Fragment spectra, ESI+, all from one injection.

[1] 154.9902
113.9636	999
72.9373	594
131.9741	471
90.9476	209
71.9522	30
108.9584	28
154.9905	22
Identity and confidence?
Reads as inorganic or metal-containing ion. Confidence 0.80. It comes off at 2.9 min.

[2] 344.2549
86.0964	999	C5H12N+
185.1643	684	C10H21N2O+
72.0810	537	C4H10N+
213.1601	212	C11H21N2O2+
245.1850	71	C12H25N2O3+
85.0648	60	C5H9O+
154.1658	46
132.1017	41	C6H14NO2+
84.1154	40
What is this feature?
Tentatively Val-Leu-Ile, CCC(C)C(NC(=O)C(CC(C)C)NC(=O)C(N)C(C)C)C(=O)O or a related isomer (C17H33N3O4, [M+H]+). Class: Polypeptides. Confidence 0.52. It comes off at 2.9 min.
Possible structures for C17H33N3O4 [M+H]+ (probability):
- Val-Ile-Ile, CCC(C)C(NC(=O)C(NC(=O)C(N)C(C)C)C(C)CC)C(=O)O, p=6%
- Val-Ile-Leu, CCC(C)C(NC(=O)C(N)C(C)C)C(=O)NC(CC(C)C)C(=O)O, p=4%
- Val-Leu-Ile, CCC(C)C(NC(=O)C(CC(C)C)NC(=O)C(N)C(C)C)C(=O)O, p=3%
- something else, p=87%

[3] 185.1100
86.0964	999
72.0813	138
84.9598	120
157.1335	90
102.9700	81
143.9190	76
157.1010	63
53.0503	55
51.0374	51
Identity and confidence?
Low-mass fragments fit 86.0964 C5H12N+, 72.0813 C4H10N+. Commonly read as 86.0964 (leucine or isoleucine immonium), though other structures fit. Formula candidates: C9H17N2S+ (42% of fragment height). It comes off at 2.9 min.

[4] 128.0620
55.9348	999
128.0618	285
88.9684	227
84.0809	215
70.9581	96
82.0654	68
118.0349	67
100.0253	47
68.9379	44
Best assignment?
Reads as inorganic or metal-containing ion. This scan alone may not settle the call. Confidence 0.78. It comes off at 3.0 min.

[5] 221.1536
161.1323	999	C12H17+
121.1010	266	C9H13+
221.1541	260	C14H21O2+ (precursor)
119.0856	256	C9H11+
91.0544	235	C7H7+
203.1427	122	C14H19O+
133.1007	111	C10H13+
175.1470	90
93.0698	77	C7H9+
107.0851	75	C8H11+
Which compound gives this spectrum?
Ion formula C14H21O2+; adduct and structure open. This scan alone may not settle the call. Confidence 0.94. It comes off at 3.0 min.

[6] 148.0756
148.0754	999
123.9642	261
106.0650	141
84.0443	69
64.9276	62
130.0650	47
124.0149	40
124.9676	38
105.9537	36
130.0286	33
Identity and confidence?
Ion formula C9H10NO+; adduct and structure open. It comes off at 3.0 min.

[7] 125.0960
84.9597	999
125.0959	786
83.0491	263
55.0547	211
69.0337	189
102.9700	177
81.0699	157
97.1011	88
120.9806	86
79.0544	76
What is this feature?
Likely formula C8H12O ([M+H]+, ion C8H13O+). It comes off at 3.0 min.

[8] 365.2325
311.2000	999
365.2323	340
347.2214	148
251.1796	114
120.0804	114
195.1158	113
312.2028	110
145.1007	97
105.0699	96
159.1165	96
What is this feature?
Precursor loses H2O to 347.2214, 3 H2O to 311.2000. Formula candidates: C21H33O5+ (74% of fragment height); C22H29N4O+ (83% of fragment height). Under C21H33O5+: fragments: 347.2214 C21H31O4+, 311.2000 C21H27O2+, 251.1796 C19H23+, 195.1158 C15H15+, 159.1165 C12H15+, 145.1007 C11H13+, 105.0699 C8H9+. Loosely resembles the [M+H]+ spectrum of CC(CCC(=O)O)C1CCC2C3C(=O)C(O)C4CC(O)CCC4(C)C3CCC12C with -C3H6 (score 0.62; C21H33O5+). It comes off at 3.1 min.

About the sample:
Sample origin: Rattus
Instrument: Q Exactive
Preparation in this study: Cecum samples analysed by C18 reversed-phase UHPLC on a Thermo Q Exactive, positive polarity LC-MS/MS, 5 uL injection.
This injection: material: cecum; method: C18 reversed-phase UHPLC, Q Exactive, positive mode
Title: SEED - Rat Cecum
Keywords: SEED, CMI, rat, cecum
